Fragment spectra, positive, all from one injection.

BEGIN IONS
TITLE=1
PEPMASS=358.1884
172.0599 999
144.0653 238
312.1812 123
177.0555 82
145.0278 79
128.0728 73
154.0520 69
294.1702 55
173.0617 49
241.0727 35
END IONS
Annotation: Fragments with one fitting formula: 144.0653 C6H10NO3+. It comes off at 200 s.

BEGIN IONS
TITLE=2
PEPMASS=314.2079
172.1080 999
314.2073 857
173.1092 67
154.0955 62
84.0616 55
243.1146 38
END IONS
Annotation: [M+H]+ of C15H27N3O4; best candidate, uncertain: CC(C)=CCCC(C(=O)O)C1CN(CC(O)CCO)C(=N)N1. (p = 0.53). It comes off at 216 s.
Assigned peaks: m/z 172.1080 C7H14N3O2+; m/z 314.2073 precursor
Chance of each structure for C15H27N3O4 [M+H]+: CC(C)=CCCC(C(=O)O)C1CN(CC(O)CCO)C(=N)N1 53%; something else 47%

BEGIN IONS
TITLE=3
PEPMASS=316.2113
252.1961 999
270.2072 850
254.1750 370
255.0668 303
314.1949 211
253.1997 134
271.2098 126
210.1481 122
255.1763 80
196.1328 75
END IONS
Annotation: Losses from the precursor: CH2O2 to 270.2072, CH2O2 + H2O to 252.1961. Tentative formulas, best first: C16H30NO5+ (score 0.57, explains 44%). The first would be C16H29NO5 as [M+H]+. Assuming C16H30NO5+: fragment formulas: 270.2072 C15H28NO3+, 254.1750 C14H24NO3+, 252.1961 C15H26NO2+, 196.1328 C11H18NO2+. It comes off at 236 s.

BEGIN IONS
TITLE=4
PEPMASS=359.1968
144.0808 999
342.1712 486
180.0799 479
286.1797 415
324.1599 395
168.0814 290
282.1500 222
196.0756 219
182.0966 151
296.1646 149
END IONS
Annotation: C20H27N2O4+; most likely C20H26N2O4 as [M+H]+. No structure assigned. (p = 0.87). It comes off at 258 s.
Assigned peaks: m/z 144.0808 C10H10N+; m/z 168.0814 C12H10N+; m/z 182.0966 C13H12N+; m/z 196.0756 C13H10NO+; m/z 282.1500 C18H20NO2+ (loss of C2H7NO2); m/z 296.1646 C19H22NO2+ (loss of CH5NO2); m/z 324.1599 C20H22NO3+ (loss of H2O + NH3); m/z 342.1712 C20H24NO4+ (loss of NH3)
Chance of each structure for C20H26N2O4 [M+H]+: O=C(O)CCCCCCCC1NC(C(=O)O)Cc2c1[nH]c1ccccc21 (in silico) 15%; something else 85%

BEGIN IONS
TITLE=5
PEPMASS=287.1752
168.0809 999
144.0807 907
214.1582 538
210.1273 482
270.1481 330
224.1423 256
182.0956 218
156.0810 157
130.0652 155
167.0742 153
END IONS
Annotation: [M+H]+ of C17H22N2O2; a weak lead is CCCCCC1NC(C(=O)O)Cc2c1[nH]c1ccccc21 or something close to it. (p = 0.51). It comes off at 265 s.
Assigned peaks: m/z 130.0652 C9H8N+; m/z 144.0807 C10H10N+; m/z 156.0810 C11H10N+; m/z 167.0742 C12H9N+•; m/z 168.0809 C12H10N+; m/z 210.1273 C15H16N+ (loss of C2H7NO2)
Chance of each structure for C17H22N2O2 [M+H]+: CCCCCC1NC(C(=O)O)Cc2c1[nH]c1ccccc21 39%; something else 61%

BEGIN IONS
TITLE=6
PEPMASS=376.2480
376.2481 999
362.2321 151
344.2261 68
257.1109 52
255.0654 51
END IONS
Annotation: Best ion formula, uncertain: C22H34NO4+. It comes off at 265 s.

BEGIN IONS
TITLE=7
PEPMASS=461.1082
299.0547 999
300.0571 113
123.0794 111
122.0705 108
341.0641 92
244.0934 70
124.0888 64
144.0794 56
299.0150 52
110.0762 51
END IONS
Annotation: Best ion formula, uncertain: C22H21O11+. Another ion of the same compound would help confirm this. (p = 0.77). It comes off at 275 s.
Assigned peaks: m/z 299.0547 C16H11O6+

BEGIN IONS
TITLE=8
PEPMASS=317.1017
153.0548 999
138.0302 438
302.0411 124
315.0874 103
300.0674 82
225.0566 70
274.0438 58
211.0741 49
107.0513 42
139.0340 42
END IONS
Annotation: C17H17O6+; most likely C17H16O6 as [M+H]+. No structure assigned. This scan alone may not settle the call. (p = 0.87). It comes off at 281 s.
Assigned peaks: m/z 153.0548 C8H9O3+
Chance of each structure for C17H16O6 [M+H]+: COc1cc(C2COc3cc(O)ccc3C2=O)cc(OC)c1O 8%; violanone, COc1ccc(C2COc3cc(O)ccc3C2=O)c(OC)c1O 8%; COc1cc(C2COc3cc(O)ccc3C2=O)cc(O)c1OC (in silico) 7%; something else 77%

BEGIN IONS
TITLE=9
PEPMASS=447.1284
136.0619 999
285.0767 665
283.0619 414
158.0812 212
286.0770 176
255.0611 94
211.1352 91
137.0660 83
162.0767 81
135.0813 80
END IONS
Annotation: The ion is C22H23O10+. This scan alone may not settle the call. It comes off at 290 s.

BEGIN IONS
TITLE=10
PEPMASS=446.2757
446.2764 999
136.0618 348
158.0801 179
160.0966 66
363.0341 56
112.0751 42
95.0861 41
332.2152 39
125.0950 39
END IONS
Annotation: Fragments with one fitting formula: 136.0618 C5H6N5+, 95.0861 C7H11+. It comes off at 291 s.

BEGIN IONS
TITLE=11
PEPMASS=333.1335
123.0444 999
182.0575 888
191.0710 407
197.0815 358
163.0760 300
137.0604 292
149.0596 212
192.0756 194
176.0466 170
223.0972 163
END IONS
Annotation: [M+H]+ of C18H20O6; a weak lead is COc1cc(C2COc3cc(O)ccc3C2)c(O)c(OC)c1OC or something close to it. Class: Isoflavonoids. (p = 0.52). It comes off at 314 s.
Assigned peaks: m/z 123.0444 C7H7O2+; m/z 137.0604 C8H9O2+; m/z 149.0596 C9H9O2+; m/z 163.0760 C10H11O2+; m/z 176.0466 C10H8O3+•; m/z 182.0575 C9H10O4+•; m/z 191.0710 C11H11O3+; m/z 197.0815 C10H13O4+; m/z 223.0972 C12H15O4+
Chance of each structure for C18H20O6 [M+H]+: COc1cc(C2COc3cc(O)ccc3C2)c(O)c(OC)c1OC 10%; 5'-Hydroxy-3'-methoxysativan, COc1c(O)cc(C2COc3cc(O)ccc3C2)c(OC)c1OC 8%; Lonchocarpan, COc1cc(O)c(OC)c(OC)c1C1COc2cc(O)ccc2C1 8%; COc1cc(O)c(C2COc3cc(O)ccc3C2)c(OC)c1OC (in silico) 3%; something else 71%

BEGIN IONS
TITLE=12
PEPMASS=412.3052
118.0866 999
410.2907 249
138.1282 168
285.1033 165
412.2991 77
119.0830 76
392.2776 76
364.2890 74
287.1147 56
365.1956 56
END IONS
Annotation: Fragments with one fitting formula: 138.1282 C9H16N+, 118.0866 C5H12NO2+. Tentative formulas, best first: C23H42NO5+ (score 0.39, explains 53%). It comes off at 326 s.

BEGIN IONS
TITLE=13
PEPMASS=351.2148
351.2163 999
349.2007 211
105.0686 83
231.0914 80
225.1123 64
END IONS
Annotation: The ion is C18H32NaO5+. Another ion of the same compound would help confirm this. It comes off at 332 s.

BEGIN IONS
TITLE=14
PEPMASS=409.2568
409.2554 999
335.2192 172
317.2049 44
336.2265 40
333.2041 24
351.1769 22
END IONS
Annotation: Best ion formula, uncertain: C21H38NaO6+. (p = 0.64). It comes off at 362 s.
Assigned peaks: m/z 333.2041 C18H30NaO4+ (loss of C3H8O2); m/z 335.2192 C18H32NaO4+ (loss of C3H6O2); m/z 409.2554 precursor

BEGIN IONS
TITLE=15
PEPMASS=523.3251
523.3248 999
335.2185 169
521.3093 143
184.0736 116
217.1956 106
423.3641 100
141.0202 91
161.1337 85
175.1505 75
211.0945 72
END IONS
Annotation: No annotation. It comes off at 371 s.

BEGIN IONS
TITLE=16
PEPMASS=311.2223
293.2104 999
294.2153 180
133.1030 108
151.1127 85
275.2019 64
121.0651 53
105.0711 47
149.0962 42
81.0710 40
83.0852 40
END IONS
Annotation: The ion is C18H31O4+. It comes off at 396 s.

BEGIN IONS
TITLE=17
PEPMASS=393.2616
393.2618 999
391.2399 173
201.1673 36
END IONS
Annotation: Best ion formula, uncertain: C21H38NaO5+. This scan alone may not settle the call. It comes off at 402 s.

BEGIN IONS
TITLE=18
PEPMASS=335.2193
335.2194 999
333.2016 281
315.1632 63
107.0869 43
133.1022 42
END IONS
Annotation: The ion is C18H32NaO4+. Another ion of the same compound would help confirm this. It comes off at 405 s.

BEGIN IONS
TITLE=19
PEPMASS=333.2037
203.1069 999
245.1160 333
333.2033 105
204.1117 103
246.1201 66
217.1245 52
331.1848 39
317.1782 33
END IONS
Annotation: Best ion formula, uncertain: C18H30NaO4+. Another ion of the same compound would help confirm this. Much of the strong signal is not assigned to this ion. It comes off at 417 s.

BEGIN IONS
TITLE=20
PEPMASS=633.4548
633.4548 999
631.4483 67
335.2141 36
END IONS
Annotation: Best ion formula, uncertain: C32H66NaO10+. Another ion of the same compound would help confirm this. It comes off at 507 s.

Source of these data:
Source given for the study: food metagenome
MS platform: maXis
Study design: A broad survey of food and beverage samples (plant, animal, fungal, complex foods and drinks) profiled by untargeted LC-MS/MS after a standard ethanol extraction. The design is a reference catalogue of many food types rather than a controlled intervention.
Setting: solid material, frozen
Extract: ethanol-water (19:1)
Food category: food_source_plant
Method: C18 reverse phase UHPLC, ESI positive, Bruker maXis impact HD
Material: Grain_mixtures_zoo_foods_wheat_base
Study: GFOP - Food - Beverage - Data set 1
Accession: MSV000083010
